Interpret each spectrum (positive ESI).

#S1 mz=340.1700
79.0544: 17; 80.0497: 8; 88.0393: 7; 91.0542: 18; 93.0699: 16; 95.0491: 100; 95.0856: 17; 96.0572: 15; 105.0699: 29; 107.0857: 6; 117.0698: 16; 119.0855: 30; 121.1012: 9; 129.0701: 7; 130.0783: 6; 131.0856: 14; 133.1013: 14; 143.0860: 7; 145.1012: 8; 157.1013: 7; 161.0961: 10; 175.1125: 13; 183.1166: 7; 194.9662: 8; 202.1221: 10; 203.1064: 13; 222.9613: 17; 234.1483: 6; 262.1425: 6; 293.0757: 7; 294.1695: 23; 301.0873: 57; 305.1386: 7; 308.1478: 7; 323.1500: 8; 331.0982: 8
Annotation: Low-mass fragments fit 157.1013 C12H13+, 143.0860 C11H11+, 131.0856 C10H11+, 129.0701 C10H9+, 121.1012 C9H13+, 119.0855 C9H11+, 117.0698 C9H9+, 107.0857 C8H11+, 105.0699 C8H9+, 95.0856 C7H11+, 95.0491 C6H7O+, 93.0699 C7H9+, 91.0542 C7H7+, 88.0393 C3H6NO2+, 80.0497 C5H6N+, 79.0544 C6H7+. Often a marker: 91.0542 (benzyl or tropylium); isomers are possible. It comes off at 5.4 min.

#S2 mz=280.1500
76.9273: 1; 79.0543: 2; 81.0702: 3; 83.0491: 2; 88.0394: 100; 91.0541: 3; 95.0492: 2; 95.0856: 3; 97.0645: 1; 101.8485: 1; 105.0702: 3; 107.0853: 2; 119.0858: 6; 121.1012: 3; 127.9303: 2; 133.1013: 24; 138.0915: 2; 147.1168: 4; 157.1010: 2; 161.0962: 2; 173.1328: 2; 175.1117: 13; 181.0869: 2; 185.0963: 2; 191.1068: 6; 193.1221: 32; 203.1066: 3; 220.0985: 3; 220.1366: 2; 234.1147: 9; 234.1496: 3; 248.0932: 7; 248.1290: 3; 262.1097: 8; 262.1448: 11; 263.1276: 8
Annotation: Low-mass fragments fit 119.0858 C9H11+, 88.0394 C3H6NO2+. It comes off at 5.6 min.

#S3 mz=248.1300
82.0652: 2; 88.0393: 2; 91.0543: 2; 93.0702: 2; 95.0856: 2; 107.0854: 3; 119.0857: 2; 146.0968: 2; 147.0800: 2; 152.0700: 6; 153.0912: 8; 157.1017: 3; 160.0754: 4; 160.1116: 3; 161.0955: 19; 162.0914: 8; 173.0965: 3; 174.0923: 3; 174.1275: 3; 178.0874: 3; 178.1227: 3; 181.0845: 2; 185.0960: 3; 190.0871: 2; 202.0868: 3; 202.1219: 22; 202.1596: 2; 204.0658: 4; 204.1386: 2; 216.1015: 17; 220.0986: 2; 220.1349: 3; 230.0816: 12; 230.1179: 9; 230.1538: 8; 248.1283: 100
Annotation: Neutral losses: CO to 220.1349. Low-mass fragments fit 157.1017 C12H13+, 153.0912 C9H13O2+, 146.0968 C10H12N+, 119.0857 C9H11+, 107.0854 C8H11+, 95.0856 C7H11+, 93.0702 C7H9+, 91.0543 C7H7+, 88.0393 C3H6NO2+, 82.0652 C5H8N+. It comes off at 4.4 min.

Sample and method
Source given for the study: environmental samples
Acquired on: Q Exactive
Study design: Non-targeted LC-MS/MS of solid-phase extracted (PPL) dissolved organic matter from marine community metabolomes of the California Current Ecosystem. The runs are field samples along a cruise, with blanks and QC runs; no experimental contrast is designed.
Material: seawater dissolved organic matter
Latitude and longitude as deposited: 34.85 N, 121.57 W
Method: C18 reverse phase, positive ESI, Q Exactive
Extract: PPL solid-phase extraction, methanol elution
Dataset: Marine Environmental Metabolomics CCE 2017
